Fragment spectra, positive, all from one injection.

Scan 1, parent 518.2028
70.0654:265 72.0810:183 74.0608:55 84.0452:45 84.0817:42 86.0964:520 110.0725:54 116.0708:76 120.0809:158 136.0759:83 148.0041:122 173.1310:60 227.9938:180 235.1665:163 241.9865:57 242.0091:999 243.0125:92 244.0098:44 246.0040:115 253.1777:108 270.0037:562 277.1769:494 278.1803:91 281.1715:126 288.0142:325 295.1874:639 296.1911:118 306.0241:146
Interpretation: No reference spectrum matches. Formula: undetermined. Small ions: 120.0809 C8H10N+, 116.0708 C5H10NO2+, 86.0964 C5H12N+, 74.0608 C3H8NO+, 72.0810 C4H10N+, 70.0654 C4H8N+. tR 2.5 min.

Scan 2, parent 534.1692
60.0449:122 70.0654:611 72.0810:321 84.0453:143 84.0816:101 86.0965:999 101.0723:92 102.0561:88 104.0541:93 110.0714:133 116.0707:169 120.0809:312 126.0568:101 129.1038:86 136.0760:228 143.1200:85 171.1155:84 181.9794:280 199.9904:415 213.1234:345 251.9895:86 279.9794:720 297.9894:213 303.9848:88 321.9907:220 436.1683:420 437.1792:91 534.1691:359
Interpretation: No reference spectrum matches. Formula: undetermined. Small ions: 120.0809 C8H10N+, 116.0707 C5H10NO2+, 86.0965 C5H12N+, 84.0816 C5H10N+, 84.0453 C4H6NO+, 72.0810 C4H10N+, 70.0654 C4H8N+, 60.0449 C2H6NO+. tR 2.5 min.

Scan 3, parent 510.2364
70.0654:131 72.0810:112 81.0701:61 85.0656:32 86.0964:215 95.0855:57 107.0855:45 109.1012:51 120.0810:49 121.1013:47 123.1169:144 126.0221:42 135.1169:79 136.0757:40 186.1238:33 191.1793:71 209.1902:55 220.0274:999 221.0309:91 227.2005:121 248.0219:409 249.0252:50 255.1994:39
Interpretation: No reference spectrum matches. Candidate ion formulas, none certain: C22H40NO10S+ (score 0.22, explains 100%). Small ions: 135.1169 C10H15+, 123.1169 C9H15+, 109.1012 C8H13+, 95.0855 C7H11+, 86.0964 C5H12N+, 81.0701 C6H9+, 72.0810 C4H10N+, 70.0654 C4H8N+. tR 2.8 min.

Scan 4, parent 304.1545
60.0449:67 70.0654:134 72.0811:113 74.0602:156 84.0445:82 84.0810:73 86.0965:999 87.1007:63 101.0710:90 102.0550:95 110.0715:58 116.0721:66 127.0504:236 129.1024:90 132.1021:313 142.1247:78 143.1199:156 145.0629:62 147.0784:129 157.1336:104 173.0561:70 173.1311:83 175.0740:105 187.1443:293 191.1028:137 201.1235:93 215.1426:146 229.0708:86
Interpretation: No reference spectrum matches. Formula: undetermined. Small ions: 102.0550 C4H8NO2+, 101.0710 C4H9N2O+, 86.0965 C5H12N+, 84.0810 C5H10N+, 84.0445 C4H6NO+, 74.0602 C3H8NO+, 72.0811 C4H10N+, 70.0654 C4H8N+, 60.0449 C2H6NO+. tR 0.7 min.

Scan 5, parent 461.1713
56.0499:132[C3H6N+] 70.0654:672[C4H8N+] 72.0810:428[C4H10N+] 74.0604:141[C3H8NO+] 84.0445:381[C4H6NO+] 84.0817:95[C5H10N+] 86.0965:999[C5H12N+] 90.0550:279[C3H8NO2+] 102.0550:836[C4H8NO2+] 110.0714:158[C5H8N3+] 116.0708:134[C5H10NO2+] 120.0821:87 126.0554:99[C6H8NO2+] 129.1023:119[C6H13N2O+] 130.0500:100[C5H8NO3+] 136.0759:252[C8H10NO+] 155.0817:114[C7H11N2O2+] 167.0816:912[C8H11N2O2+] 173.1287:114[C8H17N2O2+] 187.1106:94 197.1316:93[C15H17+] 201.0871:696[C8H13N2O4+] 201.1237:160[C9H17N2O3+] 215.0849:194 215.1426:123[C15H19O+] 217.1183:129[C9H17N2O4+] 229.1183:145[C10H17N2O4+] 243.0795:209
Interpretation: Ion C18H29N4O8S+, likely [M+H]+ of C18H28N4O8S; structure open. Estimated probability 0.86. tR 1.8 min.
Possible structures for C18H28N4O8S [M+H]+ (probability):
CSCCC(NC(=O)C1CCC(=O)N1)C(=O)NC(CCC(=O)O)C(=O)NC(C)C(=O)O (in silico), p=0.13
something else, p=0.87

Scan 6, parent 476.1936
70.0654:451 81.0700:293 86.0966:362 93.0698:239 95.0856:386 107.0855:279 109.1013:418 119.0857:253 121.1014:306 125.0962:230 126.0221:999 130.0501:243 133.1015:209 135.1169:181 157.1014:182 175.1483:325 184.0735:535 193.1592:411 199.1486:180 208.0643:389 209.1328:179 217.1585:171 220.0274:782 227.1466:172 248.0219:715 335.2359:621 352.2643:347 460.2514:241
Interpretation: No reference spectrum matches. Candidate ion formulas, none certain: C19H37NNaO7P2+ (score 0.08, explains 92%). Small ions: 157.1014 C12H13+, 135.1169 C10H15+, 133.1015 C10H13+, 130.0501 C5H8NO3+, 121.1014 C9H13+, 119.0857 C9H11+, 109.1013 C8H13+, 107.0855 C8H11+, 95.0856 C7H11+, 93.0698 C7H9+, 86.0966 C5H12N+, 81.0700 C6H9+, 70.0654 C4H8N+. tR 3.2 min.

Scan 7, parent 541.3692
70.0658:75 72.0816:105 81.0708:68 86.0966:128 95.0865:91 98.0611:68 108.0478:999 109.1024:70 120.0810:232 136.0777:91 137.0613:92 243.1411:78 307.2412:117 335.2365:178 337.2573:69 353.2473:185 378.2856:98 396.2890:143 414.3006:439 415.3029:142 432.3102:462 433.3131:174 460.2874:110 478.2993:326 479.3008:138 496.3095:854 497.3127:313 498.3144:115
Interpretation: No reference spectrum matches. Formula: undetermined. Precursor loses C2H7N to 496.3095. Small ions: 120.0810 C8H10N+, 98.0611 C5H8NO+, 95.0865 C7H11+, 86.0966 C5H12N+, 81.0708 C6H9+, 72.0816 C4H10N+, 70.0658 C4H8N+. tR 3.5 min.

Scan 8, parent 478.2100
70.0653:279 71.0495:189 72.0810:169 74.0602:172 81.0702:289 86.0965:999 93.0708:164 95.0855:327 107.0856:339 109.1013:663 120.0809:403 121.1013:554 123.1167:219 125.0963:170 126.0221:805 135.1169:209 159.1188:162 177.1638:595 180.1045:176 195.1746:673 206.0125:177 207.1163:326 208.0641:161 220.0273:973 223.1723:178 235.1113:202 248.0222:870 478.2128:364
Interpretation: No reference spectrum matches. Candidate ion formulas, none certain: C21H36NO9S+ (score 0.28, explains 97%). Small ions: 135.1169 C10H15+, 123.1167 C9H15+, 121.1013 C9H13+, 120.0809 C8H10N+, 109.1013 C8H13+, 107.0856 C8H11+, 95.0855 C7H11+, 93.0708 C7H9+, 86.0965 C5H12N+, 81.0702 C6H9+, 74.0602 C3H8NO+, 72.0810 C4H10N+, 71.0495 C4H7O+, 70.0653 C4H8N+. tR 3.0 min.

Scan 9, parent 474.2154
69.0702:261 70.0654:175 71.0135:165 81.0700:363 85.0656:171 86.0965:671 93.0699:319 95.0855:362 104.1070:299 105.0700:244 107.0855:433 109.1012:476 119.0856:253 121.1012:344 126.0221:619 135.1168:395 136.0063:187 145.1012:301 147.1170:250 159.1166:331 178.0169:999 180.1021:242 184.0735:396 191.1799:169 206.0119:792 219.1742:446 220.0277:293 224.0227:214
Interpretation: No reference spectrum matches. Candidate ion formulas, none certain: C22H36NO8S+ (score 0.32, explains 100%). Small ions: 159.1166 C12H15+, 147.1170 C11H15+, 145.1012 C11H13+, 135.1168 C10H15+, 121.1012 C9H13+, 119.0856 C9H11+, 109.1012 C8H13+, 107.0855 C8H11+, 105.0700 C8H9+, 104.1070 C5H14NO+, 95.0855 C7H11+, 93.0699 C7H9+, 86.0965 C5H12N+, 85.0656 C5H9O+, 81.0700 C6H9+, 71.0135 C3H3O2+, 70.0654 C4H8N+, 69.0702 C5H9+. tR 3.3 min.

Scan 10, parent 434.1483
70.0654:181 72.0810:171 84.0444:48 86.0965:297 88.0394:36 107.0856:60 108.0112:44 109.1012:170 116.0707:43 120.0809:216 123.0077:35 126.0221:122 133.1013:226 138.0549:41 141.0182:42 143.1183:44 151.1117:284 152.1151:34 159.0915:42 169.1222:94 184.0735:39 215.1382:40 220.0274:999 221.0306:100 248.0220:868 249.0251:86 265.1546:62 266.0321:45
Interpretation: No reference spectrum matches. Candidate ion formulas, none certain: C18H28NO9S+ (score 0.29, explains 94%); C20H25N3O6P+ (score 0.09, explains 94%). Small ions: 133.1013 C10H13+, 120.0809 C8H10N+, 109.1012 C8H13+, 107.0856 C8H11+, 86.0965 C5H12N+, 72.0810 C4H10N+, 70.0654 C4H8N+. tR 2.5 min.

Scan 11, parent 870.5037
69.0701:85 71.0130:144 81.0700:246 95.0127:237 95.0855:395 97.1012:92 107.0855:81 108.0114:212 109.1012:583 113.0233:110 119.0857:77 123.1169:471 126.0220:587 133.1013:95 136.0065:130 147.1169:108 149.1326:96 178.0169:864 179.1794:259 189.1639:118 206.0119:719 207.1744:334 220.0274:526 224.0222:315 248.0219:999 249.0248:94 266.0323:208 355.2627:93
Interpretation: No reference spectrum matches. Formula: undetermined. Small ions: 149.1326 C11H17+, 147.1169 C11H15+, 133.1013 C10H13+, 123.1169 C9H15+, 119.0857 C9H11+, 113.0233 C5H5O3+, 109.1012 C8H13+, 107.0855 C8H11+, 97.1012 C7H13+, 95.0855 C7H11+, 95.0127 C5H3O2+, 81.0700 C6H9+, 71.0130 C3H3O2+, 69.0701 C5H9+. tR 4.0 min.

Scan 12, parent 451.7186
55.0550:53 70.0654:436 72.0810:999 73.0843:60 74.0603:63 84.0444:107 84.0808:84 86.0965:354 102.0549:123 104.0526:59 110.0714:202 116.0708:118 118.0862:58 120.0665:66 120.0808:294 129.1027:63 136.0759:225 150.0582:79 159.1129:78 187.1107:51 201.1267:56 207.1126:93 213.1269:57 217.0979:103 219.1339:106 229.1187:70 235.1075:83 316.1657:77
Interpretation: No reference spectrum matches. Formula: undetermined. Small ions: 129.1027 C6H13N2O+, 120.0808 C8H10N+, 120.0665 C4H10NO3+, 118.0862 C5H12NO2+, 116.0708 C5H10NO2+, 102.0549 C4H8NO2+, 86.0965 C5H12N+, 84.0808 C5H10N+, 84.0444 C4H6NO+, 74.0603 C3H8NO+, 72.0810 C4H10N+, 70.0654 C4H8N+, 55.0550 C4H7+. tR 2.1 min.

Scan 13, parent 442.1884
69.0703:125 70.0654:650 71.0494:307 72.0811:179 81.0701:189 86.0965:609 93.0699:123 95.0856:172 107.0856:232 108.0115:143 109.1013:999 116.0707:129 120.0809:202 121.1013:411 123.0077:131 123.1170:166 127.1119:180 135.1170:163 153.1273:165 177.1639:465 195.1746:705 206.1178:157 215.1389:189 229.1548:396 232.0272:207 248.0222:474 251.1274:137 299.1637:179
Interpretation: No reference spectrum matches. Formula: undetermined. Small ions: 135.1170 C10H15+, 123.1170 C9H15+, 121.1013 C9H13+, 120.0809 C8H10N+, 116.0707 C5H10NO2+, 109.1013 C8H13+, 107.0856 C8H11+, 95.0856 C7H11+, 93.0699 C7H9+, 86.0965 C5H12N+, 81.0701 C6H9+, 72.0811 C4H10N+, 70.0654 C4H8N+, 69.0703 C5H9+. tR 2.5 min.

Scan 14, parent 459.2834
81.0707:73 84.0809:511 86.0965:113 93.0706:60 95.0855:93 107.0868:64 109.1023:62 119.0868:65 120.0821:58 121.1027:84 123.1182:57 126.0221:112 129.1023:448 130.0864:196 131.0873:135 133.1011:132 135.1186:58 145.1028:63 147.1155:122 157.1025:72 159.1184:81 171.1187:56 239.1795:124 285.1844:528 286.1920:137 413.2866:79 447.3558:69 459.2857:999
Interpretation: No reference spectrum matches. Formula: undetermined. Small ions: 133.1011 C10H13+, 95.0855 C7H11+, 93.0706 C7H9+, 86.0965 C5H12N+, 84.0809 C5H10N+, 81.0707 C6H9+. tR 3.5 min.

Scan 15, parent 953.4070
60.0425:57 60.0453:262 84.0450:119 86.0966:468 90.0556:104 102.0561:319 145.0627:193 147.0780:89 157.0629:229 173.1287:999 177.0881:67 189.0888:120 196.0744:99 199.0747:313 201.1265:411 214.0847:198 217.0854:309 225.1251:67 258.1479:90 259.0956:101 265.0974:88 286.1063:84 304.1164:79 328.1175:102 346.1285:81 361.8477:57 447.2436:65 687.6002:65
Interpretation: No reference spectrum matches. Formula: undetermined. Small ions: 90.0556 C3H8NO2+, 86.0966 C5H12N+, 84.0450 C4H6NO+, 60.0453 C2H6NO+. tR 1.3 min.

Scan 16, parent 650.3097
58.0658:89[C3H8N+] 70.0654:935[C4H8N+] 72.0811:395[C4H10N+] 84.0451:204[C4H6NO+] 84.0814:71[C5H10N+] 86.0965:999[C5H12N+] 87.0560:77[C3H7N2O+] 101.0713:139[C4H9N2O+] 102.0556:150[C4H8NO2+] 104.0539:82 110.0724:182 116.0717:86[C5H10NO2+] 120.0806:301[C8H10N+] 129.1030:78[C6H13N2O+] 130.0875:89 132.1025:69[C6H14NO2+] 136.0773:250 138.0564:77 187.1105:83 215.1419:198 234.1480:396 324.1215:209 391.1643:90 408.1870:540 520.2111:73[C20H31N7NaO8+] 537.2285:532 538.2367:160 650.3111:921[C27H45N7NaO10+ (precursor)]
Interpretation: Ion C27H45N7NaO10+, likely [M+Na]+ of C27H45N7O10; structure open. This ion alone may not settle the call. Estimated probability 0.79. tR 2.2 min.

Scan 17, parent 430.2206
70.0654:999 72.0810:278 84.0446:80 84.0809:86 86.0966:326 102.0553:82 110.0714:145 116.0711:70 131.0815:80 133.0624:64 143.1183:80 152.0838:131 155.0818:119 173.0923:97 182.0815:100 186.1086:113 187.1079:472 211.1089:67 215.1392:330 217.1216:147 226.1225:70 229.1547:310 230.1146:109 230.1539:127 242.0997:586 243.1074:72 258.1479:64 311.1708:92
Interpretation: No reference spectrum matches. Formula: undetermined. Small ions: 143.1183 C7H15N2O+, 131.0815 C5H11N2O2+, 116.0711 C5H10NO2+, 102.0553 C4H8NO2+, 86.0966 C5H12N+, 84.0809 C5H10N+, 84.0446 C4H6NO+, 72.0810 C4H10N+, 70.0654 C4H8N+. tR 0.7 min.

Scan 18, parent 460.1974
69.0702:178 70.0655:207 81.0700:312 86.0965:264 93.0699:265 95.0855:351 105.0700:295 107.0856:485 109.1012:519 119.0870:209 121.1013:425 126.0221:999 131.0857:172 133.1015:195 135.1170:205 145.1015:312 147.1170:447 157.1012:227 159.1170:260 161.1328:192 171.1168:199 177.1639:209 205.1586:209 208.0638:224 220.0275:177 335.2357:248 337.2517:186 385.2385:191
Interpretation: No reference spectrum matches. Formula: undetermined. Small ions: 171.1168 C13H15+, 161.1328 C12H17+, 159.1170 C12H15+, 157.1012 C12H13+, 147.1170 C11H15+, 145.1015 C11H13+, 135.1170 C10H15+, 133.1015 C10H13+, 131.0857 C10H11+, 121.1013 C9H13+, 109.1012 C8H13+, 107.0856 C8H11+, 105.0700 C8H9+, 95.0855 C7H11+, 93.0699 C7H9+, 86.0965 C5H12N+, 81.0700 C6H9+, 70.0655 C4H8N+, 69.0702 C5H9+. tR 3.2 min.

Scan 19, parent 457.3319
81.0700:432[C6H9+] 93.0699:203[C7H9+] 95.0855:730[C7H11+] 107.0855:330[C8H11+] 109.1012:449[C8H13+] 119.0856:384[C9H11+] 121.1012:308[C9H13+] 123.1169:245[C9H15+] 133.1013:274[C10H13+] 135.1170:209[C10H15+] 145.1013:310[C11H13+] 147.1169:342[C11H15+] 159.1167:339[C12H15+] 161.1324:362[C12H17+] 163.1480:292[C12H19+] 171.1167:264[C13H15+] 173.1325:372[C13H17+] 175.1483:381[C13H19+] 185.1327:240[C14H17+] 187.1482:625[C14H19+] 189.1638:336[C14H21+] 201.1640:331[C15H21+] 220.0273:999 227.1792:340[C17H23+] 233.1533:352[C15H21O2+] 248.0219:806 439.3203:298[C29H43O3+ loss of H2O] 457.3310:205[C29H45O4+ (precursor)]
Interpretation: Ion formula C29H45O4+; adduct and structure open. Estimated probability 0.98. tR 4.4 min.

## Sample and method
Sample origin: Mus musculus
MS platform: Q-Exactive
Preparation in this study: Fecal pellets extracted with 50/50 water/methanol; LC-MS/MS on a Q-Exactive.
Sample metadata: treatment: room air control; material: feces; dose: 4 weeks; extract: 50/50 water/methanol; setting: On counter; latitude and longitude as deposited: 32.84 N, 117.26 W; medium: high-fat diet; time: collection 2; genotype: LDLR knockout; cage: 12
Project: Mouse Fecal Metabolites
